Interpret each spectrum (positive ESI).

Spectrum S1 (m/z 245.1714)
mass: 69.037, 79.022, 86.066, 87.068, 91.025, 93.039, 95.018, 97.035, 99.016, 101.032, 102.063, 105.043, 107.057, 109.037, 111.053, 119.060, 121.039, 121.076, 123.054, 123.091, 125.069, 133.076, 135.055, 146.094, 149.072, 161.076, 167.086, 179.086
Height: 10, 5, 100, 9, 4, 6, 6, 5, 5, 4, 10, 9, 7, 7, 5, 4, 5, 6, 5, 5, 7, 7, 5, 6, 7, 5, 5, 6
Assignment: Formula: undetermined. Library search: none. Retention 2.5 min.

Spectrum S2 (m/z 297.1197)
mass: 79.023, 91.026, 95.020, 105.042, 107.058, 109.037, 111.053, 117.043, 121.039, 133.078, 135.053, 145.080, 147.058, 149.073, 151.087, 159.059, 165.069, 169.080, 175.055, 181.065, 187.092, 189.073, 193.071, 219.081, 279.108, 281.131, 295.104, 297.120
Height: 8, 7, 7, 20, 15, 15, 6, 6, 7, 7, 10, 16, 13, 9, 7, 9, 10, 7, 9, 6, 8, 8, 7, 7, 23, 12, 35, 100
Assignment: Neutral losses: H2O to 279.108. Candidate ion formulas, none certain: C12H17N4O5+, score 0.27. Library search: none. Retention 2.5 min.

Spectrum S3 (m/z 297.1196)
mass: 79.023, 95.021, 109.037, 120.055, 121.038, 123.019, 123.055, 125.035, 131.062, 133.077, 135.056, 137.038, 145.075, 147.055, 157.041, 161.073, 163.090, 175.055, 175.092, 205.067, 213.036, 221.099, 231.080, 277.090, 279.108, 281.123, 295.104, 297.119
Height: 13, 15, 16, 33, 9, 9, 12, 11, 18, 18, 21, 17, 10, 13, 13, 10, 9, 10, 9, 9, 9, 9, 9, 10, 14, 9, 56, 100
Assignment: Neutral losses: H2O to 279.108. By mass alone: 147.055 C8H7N2O+, 125.035 C5H5N2O2+, 123.055 C6H7N2O+, 123.019 C5H3N2O2+. Formula: undetermined. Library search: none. Retention 2.6 min.

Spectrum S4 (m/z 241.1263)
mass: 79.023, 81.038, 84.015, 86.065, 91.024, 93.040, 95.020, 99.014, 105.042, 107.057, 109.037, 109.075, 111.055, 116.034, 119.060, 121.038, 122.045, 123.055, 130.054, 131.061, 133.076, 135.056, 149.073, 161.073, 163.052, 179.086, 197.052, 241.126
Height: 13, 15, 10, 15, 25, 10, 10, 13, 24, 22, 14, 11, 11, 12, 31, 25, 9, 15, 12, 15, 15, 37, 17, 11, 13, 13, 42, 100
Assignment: Formula: undetermined. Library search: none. Retention 2.6 min.

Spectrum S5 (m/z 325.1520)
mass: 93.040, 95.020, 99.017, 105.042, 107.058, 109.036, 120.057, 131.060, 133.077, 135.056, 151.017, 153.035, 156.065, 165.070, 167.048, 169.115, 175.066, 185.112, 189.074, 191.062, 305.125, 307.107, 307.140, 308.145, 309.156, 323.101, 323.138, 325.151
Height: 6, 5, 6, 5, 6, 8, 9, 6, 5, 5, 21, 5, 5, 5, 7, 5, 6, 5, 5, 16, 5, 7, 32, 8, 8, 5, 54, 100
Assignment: Neutral losses: H2O to 307.140. By mass alone: 156.065 C7H10NO3+, 131.060 C8H7N2+. Formula: undetermined. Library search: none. Retention 2.6 min.

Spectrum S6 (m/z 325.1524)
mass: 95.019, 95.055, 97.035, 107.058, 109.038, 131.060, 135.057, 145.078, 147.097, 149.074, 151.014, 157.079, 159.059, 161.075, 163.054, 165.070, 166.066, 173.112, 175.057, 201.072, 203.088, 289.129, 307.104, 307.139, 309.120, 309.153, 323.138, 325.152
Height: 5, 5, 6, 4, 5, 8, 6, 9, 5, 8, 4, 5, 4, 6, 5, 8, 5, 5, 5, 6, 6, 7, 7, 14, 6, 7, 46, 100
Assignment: By mass alone: 131.060 C8H7N2+. Formula: undetermined. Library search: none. Retention 2.7 min.

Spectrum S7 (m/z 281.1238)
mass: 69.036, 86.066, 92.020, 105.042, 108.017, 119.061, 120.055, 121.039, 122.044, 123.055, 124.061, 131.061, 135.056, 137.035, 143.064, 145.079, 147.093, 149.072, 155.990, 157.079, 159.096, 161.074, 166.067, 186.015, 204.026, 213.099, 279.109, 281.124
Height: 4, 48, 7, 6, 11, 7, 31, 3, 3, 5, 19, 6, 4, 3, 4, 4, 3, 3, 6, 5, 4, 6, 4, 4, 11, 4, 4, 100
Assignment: By mass alone: 131.061 C8H7N2+, 123.055 C6H7N2O+, 121.039 C6H5N2O+, 119.061 C7H7N2+. Formula: undetermined. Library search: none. Retention 2.7 min.

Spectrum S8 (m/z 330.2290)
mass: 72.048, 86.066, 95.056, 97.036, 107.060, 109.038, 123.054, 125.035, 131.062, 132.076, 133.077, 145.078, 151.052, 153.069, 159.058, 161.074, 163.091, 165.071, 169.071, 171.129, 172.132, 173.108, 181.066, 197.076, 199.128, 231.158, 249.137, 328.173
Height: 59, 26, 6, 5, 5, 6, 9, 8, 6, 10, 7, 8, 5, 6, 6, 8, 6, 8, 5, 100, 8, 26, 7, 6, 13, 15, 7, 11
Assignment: By mass alone: 125.035 C5H5N2O2+, 107.060 C6H7N2+. Formula: undetermined. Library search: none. Retention 2.7 min.

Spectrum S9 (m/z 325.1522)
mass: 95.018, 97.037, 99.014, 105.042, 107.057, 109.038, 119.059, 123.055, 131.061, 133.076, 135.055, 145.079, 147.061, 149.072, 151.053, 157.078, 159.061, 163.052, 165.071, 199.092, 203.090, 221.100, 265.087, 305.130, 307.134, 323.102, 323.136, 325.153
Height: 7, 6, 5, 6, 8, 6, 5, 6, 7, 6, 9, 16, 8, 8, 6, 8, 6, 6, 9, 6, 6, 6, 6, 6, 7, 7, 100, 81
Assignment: By mass alone: 133.076 C8H9N2+, 123.055 C6H7N2O+. Formula: undetermined. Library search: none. Retention 2.7 min.

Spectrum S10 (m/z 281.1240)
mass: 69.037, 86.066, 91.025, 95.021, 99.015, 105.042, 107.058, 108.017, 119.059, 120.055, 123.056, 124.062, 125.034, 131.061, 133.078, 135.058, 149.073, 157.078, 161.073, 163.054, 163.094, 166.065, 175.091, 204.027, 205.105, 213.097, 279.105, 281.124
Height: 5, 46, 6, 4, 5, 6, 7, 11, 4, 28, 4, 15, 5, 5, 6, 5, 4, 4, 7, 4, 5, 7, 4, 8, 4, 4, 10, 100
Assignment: By mass alone: 123.056 C6H7N2O+. Formula: undetermined. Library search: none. Retention 2.7 min.

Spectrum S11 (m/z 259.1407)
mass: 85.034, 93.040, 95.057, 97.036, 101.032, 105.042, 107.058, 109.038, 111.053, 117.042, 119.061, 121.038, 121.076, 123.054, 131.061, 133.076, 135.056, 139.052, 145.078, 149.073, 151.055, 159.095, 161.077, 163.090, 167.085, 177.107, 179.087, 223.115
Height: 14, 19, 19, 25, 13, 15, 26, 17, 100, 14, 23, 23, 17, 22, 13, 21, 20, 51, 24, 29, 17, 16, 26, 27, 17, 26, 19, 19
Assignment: By mass alone: 133.076 C8H9N2+, 121.076 C7H9N2+. Formula: undetermined. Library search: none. Retention 2.7 min.

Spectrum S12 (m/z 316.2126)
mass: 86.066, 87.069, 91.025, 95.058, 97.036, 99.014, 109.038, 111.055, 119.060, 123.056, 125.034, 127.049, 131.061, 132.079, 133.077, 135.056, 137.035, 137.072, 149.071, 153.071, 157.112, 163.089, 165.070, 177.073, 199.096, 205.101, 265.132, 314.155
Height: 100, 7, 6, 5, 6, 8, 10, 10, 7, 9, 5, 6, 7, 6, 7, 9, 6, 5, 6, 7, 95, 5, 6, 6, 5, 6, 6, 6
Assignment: By mass alone: 149.071 C8H9N2O+, 131.061 C8H7N2+. Formula: undetermined. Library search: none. Retention 2.8 min.

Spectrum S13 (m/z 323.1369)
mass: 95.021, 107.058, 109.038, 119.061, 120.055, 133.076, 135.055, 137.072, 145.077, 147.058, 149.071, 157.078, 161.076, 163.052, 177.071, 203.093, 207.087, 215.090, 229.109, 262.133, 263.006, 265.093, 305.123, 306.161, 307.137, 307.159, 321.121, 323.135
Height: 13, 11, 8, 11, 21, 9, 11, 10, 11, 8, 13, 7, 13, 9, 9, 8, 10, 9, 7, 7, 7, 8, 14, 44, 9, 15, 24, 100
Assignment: By mass alone: 133.076 C8H9N2+, 120.055 C6H6N3+, 119.061 C7H7N2+. Formula: undetermined. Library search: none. Retention 2.8 min.

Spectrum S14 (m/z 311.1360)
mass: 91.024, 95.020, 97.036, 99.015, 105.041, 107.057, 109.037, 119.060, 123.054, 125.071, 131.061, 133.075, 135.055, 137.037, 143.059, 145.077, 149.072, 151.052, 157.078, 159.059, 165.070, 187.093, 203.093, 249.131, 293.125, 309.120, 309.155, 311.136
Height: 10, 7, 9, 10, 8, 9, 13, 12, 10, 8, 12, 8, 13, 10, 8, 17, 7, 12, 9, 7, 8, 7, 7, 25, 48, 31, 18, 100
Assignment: Neutral losses: H2O to 293.125. By mass alone: 131.061 C8H7N2+, 125.071 C6H9N2O+, 119.060 C7H7N2+. Formula: undetermined. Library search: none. Retention 2.8 min.

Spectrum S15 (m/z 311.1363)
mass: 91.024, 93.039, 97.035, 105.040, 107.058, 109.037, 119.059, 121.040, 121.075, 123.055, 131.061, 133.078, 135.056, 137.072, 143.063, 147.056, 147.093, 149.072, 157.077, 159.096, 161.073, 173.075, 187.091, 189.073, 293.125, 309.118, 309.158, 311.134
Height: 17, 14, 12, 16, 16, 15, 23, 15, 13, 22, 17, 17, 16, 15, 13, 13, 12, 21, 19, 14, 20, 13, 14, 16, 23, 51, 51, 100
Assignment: Neutral losses: H2O to 293.125. By mass alone: 131.061 C8H7N2+, 123.055 C6H7N2O+. Formula: undetermined. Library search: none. Retention 2.9 min.

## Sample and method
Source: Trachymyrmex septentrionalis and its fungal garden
Mass spectrometer: impact HD
Material: fungus garden
Extract: dichloromethane:methanol 2:1
Latitude and longitude as deposited: 34.70 N, 78.62 W
Chamber: top
Study: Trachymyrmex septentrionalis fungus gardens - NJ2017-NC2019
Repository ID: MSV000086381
